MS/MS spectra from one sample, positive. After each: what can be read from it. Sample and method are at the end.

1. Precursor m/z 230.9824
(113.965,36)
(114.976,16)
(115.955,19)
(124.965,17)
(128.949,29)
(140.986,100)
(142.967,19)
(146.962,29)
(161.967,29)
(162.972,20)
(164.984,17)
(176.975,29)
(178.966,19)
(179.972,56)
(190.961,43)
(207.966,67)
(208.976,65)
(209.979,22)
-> Reads as inorganic or metal-containing ion. Retention time: 842 s.

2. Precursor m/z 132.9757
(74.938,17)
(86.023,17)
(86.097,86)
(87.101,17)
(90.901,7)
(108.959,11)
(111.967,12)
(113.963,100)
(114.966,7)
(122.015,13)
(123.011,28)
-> Formula: undetermined. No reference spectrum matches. Retention time: 850 s.

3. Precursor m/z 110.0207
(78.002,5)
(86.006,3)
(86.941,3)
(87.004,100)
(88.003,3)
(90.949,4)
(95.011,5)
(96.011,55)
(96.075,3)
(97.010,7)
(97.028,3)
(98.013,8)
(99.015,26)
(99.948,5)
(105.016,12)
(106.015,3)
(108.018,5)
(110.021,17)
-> Likely magnesium adduct ion: MgC2H4N3O+. This scan alone may not settle the call. Retention time: 851 s.

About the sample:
Organism or sample type: Mus musculus
Instrument: Bruker impact HD (Q-TOF)
Time: embryonic day 17.5
Material: placenta
Project: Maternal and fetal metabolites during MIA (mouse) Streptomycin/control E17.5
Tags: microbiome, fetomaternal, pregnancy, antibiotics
